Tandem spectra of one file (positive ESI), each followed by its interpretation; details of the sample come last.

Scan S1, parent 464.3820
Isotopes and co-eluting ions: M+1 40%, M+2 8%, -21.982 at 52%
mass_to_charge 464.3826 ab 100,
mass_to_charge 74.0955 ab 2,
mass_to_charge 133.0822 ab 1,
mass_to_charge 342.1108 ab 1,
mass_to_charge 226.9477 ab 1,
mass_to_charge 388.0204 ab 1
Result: By mass alone: 74.0955 C4H12N+. Elutes at 1193 s. Collision energy 20.

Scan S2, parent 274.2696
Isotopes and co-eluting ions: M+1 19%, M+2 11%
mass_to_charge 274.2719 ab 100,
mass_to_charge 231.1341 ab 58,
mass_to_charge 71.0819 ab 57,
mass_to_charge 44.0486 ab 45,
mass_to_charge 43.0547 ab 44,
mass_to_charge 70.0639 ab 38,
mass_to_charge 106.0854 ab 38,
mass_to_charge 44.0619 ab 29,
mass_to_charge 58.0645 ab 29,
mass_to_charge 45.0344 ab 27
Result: The ion is C16H36NO2+. This scan alone may not settle the call. Elutes at 1192 s. Collision energy 20.
Structure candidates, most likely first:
  Lauryldiethanolamine, CCCCCCCCCCCCN(CCO)CCO as [M+H]+: 14%
  Palmitic acid, CCCCCCCCCCCCCCCC(=O)O as [M+NH4]+: 6%
  none of these: 80%
Assigned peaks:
  m/z 43.0547 C3H7+
  m/z 44.0486 C2H6N+
  m/z 45.0344 C2H5O+
  m/z 58.0645 C3H8N+
  m/z 70.0639 C4H8N+
  m/z 106.0854 C4H12NO2+
  m/z 274.2719 C16H36NO2+ (precursor)

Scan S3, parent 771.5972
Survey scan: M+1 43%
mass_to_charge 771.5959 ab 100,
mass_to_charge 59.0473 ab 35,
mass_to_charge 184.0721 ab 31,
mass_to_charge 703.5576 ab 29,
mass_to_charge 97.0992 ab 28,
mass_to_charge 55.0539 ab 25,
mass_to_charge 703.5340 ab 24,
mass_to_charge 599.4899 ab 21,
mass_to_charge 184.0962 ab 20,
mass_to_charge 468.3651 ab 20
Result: Mass differences fit C5H8 to 703.5340. By mass alone: 97.0992 C7H13+, 59.0473 C3H7O+, 55.0539 C4H7+. Elutes at 1191 s. Collision energy 20.

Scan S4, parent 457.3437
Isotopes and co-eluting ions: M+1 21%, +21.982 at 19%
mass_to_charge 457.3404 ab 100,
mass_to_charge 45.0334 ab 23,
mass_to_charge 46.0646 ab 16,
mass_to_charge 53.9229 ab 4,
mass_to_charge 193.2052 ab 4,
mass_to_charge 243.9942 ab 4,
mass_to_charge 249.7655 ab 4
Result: By mass alone: 46.0646 C2H8N+, 45.0334 C2H5O+. Elutes at 1191 s. Collision energy 20.

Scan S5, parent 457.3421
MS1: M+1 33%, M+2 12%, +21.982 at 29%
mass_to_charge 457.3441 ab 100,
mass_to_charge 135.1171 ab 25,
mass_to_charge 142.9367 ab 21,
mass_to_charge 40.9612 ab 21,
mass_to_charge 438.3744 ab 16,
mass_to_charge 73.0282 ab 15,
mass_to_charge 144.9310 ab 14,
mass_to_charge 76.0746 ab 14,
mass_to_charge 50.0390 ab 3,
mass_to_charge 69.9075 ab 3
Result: By mass alone: 135.1171 C10H15+, 76.0746 C3H10NO+, 73.0282 C3H5O2+. Elutes at 1190 s. Collision energy 20.

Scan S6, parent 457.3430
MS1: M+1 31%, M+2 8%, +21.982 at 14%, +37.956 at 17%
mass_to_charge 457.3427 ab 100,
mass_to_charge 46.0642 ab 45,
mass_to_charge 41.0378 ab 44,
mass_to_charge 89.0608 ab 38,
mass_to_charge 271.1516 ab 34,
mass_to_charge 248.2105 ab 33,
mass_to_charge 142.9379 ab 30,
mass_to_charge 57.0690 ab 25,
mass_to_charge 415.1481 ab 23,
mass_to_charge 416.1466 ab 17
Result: By mass alone: 89.0608 C4H9O2+, 57.0690 C4H9+, 46.0642 C2H8N+, 41.0378 C3H5+. Elutes at 1190 s. Collision energy 20.

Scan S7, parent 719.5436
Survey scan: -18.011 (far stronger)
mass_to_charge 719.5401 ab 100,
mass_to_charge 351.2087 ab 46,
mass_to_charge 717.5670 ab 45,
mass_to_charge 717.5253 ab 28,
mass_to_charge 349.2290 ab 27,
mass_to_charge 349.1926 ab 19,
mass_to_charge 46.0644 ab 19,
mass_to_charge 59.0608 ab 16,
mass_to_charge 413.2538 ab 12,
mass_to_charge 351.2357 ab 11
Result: By mass alone: 59.0608 C2H7N2+, 46.0644 C2H8N+. Elutes at 1193 s. Collision energy 20.

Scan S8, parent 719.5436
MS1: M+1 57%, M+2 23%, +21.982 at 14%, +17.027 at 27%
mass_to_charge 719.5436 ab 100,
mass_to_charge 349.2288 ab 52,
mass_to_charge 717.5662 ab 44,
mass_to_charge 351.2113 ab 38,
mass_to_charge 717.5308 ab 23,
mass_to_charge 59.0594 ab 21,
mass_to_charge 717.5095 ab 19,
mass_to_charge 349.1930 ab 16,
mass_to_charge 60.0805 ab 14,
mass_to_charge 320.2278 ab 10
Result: By mass alone: 60.0805 C3H10N+, 59.0594 C2H7N2+. Elutes at 1191 s. Collision energy 20.

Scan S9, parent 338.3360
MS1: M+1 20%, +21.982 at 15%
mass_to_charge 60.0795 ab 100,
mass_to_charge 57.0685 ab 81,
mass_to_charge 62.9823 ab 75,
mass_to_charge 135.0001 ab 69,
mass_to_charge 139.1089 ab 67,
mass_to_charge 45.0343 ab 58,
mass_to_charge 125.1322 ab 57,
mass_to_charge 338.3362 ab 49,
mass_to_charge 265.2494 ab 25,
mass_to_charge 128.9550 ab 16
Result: Tentative composition C22H44NO+. This scan alone may not settle the call. Elutes at 1189 s. Collision energy 20.
Assigned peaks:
  m/z 45.0343 C2H5O+
  m/z 57.0685 C4H9+
  m/z 60.0795 C3H10N+
  m/z 125.1322 C9H17+
  m/z 265.2494 C18H33O+ (loss of C4H11N)
  m/z 338.3362 C22H44NO+ (precursor)

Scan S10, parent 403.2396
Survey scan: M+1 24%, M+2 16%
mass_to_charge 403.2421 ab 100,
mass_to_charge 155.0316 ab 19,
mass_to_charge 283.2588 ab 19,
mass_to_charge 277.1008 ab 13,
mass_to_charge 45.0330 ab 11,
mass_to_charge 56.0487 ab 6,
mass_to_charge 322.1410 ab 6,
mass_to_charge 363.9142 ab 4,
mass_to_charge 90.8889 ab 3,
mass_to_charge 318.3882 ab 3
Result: By mass alone: 56.0487 C3H6N+, 45.0330 C2H5O+. Elutes at 1191 s. Collision energy 20.

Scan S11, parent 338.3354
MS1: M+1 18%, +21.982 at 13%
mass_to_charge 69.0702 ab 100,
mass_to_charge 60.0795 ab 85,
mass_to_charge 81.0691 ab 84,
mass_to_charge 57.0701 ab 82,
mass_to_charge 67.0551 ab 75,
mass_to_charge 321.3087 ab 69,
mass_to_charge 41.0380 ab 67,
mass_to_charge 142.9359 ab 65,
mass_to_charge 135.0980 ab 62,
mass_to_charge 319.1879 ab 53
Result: Tentative composition C22H44NO+. This scan alone may not settle the call. Elutes at 1189 s. Collision energy 20.
Assigned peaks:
  m/z 41.0380 C3H5+
  m/z 57.0701 C4H9+
  m/z 60.0795 C3H10N+
  m/z 67.0551 C5H7+
  m/z 69.0702 C5H9+
  m/z 81.0691 C6H9+

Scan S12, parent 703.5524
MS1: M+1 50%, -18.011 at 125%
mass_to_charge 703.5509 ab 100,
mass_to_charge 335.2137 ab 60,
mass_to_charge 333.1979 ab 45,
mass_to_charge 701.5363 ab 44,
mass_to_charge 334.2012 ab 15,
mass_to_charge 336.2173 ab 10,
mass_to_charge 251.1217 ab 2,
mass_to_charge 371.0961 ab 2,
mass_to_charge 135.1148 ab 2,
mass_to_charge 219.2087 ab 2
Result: Tentative composition C45H76NaO4+. This scan alone may not settle the call. Elutes at 1191 s. Collision energy 20.

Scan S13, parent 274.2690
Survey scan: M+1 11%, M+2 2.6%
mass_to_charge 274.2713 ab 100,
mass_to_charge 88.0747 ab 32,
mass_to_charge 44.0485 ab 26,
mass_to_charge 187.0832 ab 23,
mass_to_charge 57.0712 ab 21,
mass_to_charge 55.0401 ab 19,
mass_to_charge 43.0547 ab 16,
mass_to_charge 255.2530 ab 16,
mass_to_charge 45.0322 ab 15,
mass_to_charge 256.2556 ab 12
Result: The ion is C16H36NO2+. This scan alone may not settle the call. Elutes at 1193 s. Collision energy 20.
Structure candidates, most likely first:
  Lauryldiethanolamine, CCCCCCCCCCCCN(CCO)CCO as [M+H]+: 31%
  Palmitic acid, CCCCCCCCCCCCCCCC(=O)O as [M+NH4]+: 10%
  none of these: 59%
Assigned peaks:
  m/z 43.0547 C3H7+
  m/z 44.0485 C2H6N+
  m/z 45.0322 C2H5O+
  m/z 57.0712 C4H9+
  m/z 88.0747 C4H10NO+
  m/z 274.2713 C16H36NO2+ (precursor)

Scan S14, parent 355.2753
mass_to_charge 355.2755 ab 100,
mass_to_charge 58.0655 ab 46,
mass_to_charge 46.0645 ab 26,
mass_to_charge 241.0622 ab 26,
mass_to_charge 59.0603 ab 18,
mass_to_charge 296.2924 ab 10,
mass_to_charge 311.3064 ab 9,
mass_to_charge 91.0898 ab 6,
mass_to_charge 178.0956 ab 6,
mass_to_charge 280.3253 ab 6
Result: By mass alone: 59.0603 C2H7N2+, 58.0655 C3H8N+, 46.0645 C2H8N+. Elutes at 1188 s. Collision energy 20.

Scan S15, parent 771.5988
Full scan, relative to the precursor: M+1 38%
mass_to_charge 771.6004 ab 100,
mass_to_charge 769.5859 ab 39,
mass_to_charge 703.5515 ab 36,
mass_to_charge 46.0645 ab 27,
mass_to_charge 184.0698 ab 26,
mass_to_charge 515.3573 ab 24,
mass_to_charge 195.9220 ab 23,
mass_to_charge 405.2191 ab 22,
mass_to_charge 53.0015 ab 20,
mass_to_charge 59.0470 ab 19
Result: By mass alone: 59.0470 C3H7O+, 46.0645 C2H8N+. Elutes at 1188 s. Collision energy 20.

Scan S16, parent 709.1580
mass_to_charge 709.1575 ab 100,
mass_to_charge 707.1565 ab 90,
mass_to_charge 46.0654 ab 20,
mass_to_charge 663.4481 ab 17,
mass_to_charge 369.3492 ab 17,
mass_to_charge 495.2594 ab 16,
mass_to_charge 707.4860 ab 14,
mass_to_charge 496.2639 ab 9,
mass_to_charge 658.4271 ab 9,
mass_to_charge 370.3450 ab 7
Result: By mass alone: 46.0654 C2H8N+. The spectrum may be mixed. Elutes at 1194 s. Collision energy 20.

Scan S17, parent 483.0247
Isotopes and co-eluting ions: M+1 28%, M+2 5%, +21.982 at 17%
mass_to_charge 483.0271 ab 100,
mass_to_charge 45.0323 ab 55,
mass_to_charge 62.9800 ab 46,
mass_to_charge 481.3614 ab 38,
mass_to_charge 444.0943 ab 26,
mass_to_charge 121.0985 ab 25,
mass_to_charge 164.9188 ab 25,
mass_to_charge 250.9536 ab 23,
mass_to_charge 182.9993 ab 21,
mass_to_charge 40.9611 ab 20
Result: By mass alone: 45.0323 C2H5O+. Elutes at 1191 s. Collision energy 20.

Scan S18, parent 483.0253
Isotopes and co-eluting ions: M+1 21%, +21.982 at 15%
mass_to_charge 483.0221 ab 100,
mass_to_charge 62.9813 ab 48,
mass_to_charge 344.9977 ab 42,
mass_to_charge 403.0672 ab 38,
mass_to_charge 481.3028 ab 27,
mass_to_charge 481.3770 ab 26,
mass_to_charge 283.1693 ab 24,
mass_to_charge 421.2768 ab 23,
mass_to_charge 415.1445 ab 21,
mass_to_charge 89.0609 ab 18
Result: By mass alone: 89.0609 C4H9O2+. Elutes at 1194 s. Collision energy 20.

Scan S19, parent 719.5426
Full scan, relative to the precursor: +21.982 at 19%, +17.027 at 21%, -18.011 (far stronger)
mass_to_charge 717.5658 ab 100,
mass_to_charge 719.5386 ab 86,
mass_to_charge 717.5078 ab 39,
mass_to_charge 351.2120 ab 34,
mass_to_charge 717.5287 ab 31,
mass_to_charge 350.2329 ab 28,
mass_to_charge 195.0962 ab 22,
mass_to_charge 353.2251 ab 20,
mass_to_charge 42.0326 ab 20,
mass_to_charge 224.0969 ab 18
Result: By mass alone: 42.0326 C2H4N+. Elutes at 1190 s. Collision energy 20.

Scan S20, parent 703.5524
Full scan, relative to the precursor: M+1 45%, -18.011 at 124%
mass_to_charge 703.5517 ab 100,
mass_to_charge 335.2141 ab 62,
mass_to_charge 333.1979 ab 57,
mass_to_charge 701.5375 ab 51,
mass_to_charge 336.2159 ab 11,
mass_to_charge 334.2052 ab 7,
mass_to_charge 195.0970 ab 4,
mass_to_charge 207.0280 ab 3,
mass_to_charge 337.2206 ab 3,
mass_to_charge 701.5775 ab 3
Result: Tentative composition C45H76NaO4+. This scan alone may not settle the call. Elutes at 1190 s. Collision energy 20.

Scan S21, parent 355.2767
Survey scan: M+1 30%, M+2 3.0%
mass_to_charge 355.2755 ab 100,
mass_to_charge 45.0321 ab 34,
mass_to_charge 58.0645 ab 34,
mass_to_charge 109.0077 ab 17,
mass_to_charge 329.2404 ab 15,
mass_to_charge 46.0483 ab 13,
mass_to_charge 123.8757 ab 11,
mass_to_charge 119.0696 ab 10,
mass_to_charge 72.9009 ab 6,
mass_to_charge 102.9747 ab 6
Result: By mass alone: 58.0645 C3H8N+, 45.0321 C2H5O+. Elutes at 1188 s. Collision energy 20.

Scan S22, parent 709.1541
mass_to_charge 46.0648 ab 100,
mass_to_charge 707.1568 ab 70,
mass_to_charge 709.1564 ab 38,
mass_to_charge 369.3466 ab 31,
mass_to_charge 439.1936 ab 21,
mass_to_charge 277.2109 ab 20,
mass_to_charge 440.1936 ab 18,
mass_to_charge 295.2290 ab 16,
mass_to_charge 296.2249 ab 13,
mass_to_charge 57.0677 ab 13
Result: By mass alone: 57.0677 C4H9+, 46.0648 C2H8N+. The spectrum may be mixed. Elutes at 1191 s. Collision energy 20.

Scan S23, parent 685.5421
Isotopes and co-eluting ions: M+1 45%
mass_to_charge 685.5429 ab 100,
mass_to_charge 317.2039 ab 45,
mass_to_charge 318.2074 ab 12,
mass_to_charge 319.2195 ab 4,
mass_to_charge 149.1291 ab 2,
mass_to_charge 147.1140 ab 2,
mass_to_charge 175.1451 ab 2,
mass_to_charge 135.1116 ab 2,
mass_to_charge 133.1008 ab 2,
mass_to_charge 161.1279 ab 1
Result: C45H74NaO3+; most likely C45H74O3 as [M+Na]+. No structure assigned. Class: Steroids and steroid derivatives. Elutes at 1194 s. Collision energy 20.
Assigned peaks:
  m/z 317.2039 C18H30NaO3+
  m/z 319.2195 C18H32NaO3+
  m/z 685.5429 C45H74NaO3+ (precursor)

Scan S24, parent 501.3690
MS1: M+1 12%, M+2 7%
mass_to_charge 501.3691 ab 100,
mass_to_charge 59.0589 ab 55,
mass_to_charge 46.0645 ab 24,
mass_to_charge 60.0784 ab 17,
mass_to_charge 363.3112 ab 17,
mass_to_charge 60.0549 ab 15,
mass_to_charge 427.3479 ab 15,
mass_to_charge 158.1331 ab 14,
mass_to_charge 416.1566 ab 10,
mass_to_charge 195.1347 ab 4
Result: By mass alone: 59.0589 C2H7N2+, 46.0645 C2H8N+. Elutes at 1192 s. Collision energy 20.

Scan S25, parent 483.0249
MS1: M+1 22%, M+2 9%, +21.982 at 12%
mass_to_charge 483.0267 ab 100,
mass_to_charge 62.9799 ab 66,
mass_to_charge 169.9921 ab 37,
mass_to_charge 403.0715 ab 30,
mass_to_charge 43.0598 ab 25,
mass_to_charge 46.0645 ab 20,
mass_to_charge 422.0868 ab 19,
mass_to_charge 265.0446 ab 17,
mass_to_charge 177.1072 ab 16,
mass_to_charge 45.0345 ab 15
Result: Mass differences fit SO3 to 403.0715. By mass alone: 46.0645 C2H8N+, 45.0345 C2H5O+. Elutes at 1189 s. Collision energy 20.

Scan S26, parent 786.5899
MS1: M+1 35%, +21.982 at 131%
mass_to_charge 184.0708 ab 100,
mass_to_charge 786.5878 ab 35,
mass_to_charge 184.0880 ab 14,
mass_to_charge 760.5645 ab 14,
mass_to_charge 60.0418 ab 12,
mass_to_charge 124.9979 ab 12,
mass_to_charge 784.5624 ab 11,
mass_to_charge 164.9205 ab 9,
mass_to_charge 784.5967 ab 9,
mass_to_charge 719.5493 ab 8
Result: A weak lead: PC 36:2, C44H85NO8P, [M]+. Elutes at 1192 s. Collision energy 20.
Assigned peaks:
  m/z 124.9979 C2H6O4P+
  m/z 184.0708 C5H15NO4P+
  m/z 719.5493 C40H80O8P+ (loss of C4H5N)
  m/z 786.5878 C44H85NO8P+ (precursor)

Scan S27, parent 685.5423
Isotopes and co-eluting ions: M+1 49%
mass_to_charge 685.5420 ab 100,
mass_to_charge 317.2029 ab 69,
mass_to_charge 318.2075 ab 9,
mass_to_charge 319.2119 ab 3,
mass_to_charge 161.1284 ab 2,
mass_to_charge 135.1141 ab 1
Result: Tentative composition C45H74NaO3+. Elutes at 1193 s. Collision energy 20.

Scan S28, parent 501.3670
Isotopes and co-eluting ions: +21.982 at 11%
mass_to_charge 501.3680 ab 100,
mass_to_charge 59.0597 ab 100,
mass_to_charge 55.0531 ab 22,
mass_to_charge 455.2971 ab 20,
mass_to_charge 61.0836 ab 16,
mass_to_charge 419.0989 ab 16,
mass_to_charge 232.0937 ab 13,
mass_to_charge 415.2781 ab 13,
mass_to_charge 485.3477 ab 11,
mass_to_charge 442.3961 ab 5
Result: By mass alone: 59.0597 C2H7N2+, 55.0531 C4H7+. Elutes at 1188 s. Collision energy 20.

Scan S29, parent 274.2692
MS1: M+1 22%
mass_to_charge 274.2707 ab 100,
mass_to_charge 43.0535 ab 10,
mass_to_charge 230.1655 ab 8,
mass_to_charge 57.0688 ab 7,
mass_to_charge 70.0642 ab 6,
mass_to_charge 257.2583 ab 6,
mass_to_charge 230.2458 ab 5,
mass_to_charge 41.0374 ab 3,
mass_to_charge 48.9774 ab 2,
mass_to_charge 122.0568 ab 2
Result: Tentative composition C16H36NO2+. Class: Fatty Acyls. This scan alone may not settle the call. Elutes at 1194 s. Collision energy 20.
Structure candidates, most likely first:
  Lauryldiethanolamine, CCCCCCCCCCCCN(CCO)CCO as [M+H]+: 24%
  Ethyl myristate, CCCCCCCCCCCCCC(=O)OCC as [M+NH4]+: 6%
  none of these: 70%
Assigned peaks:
  m/z 41.0374 C3H5+
  m/z 43.0535 C3H7+
  m/z 57.0688 C4H9+
  m/z 70.0642 C4H8N+
  m/z 230.2458 C14H32NO+ (loss of C2H4O)
  m/z 274.2707 C16H36NO2+ (precursor)

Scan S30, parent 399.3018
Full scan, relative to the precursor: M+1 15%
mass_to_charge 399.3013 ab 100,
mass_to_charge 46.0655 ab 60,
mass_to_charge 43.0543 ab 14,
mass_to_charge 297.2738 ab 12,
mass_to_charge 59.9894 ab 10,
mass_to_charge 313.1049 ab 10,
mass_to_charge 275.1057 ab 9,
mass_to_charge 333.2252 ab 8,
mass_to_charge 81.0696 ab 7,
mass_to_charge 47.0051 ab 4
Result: By mass alone: 46.0655 C2H8N+, 43.0543 C3H7+. Elutes at 1189 s. Collision energy 20.

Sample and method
Source: Homo sapiens
Acquired on: Bruker TIMS tof MS
Study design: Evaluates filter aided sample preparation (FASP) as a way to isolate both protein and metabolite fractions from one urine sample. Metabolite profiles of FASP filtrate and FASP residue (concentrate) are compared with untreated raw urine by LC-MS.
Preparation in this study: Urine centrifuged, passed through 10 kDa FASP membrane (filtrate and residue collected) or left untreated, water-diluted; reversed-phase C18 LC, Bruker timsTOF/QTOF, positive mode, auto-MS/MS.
Material: urine
Extract: untreated raw urine
This injection: sample source: Urine; factor: Metabolite peak Area
Dataset: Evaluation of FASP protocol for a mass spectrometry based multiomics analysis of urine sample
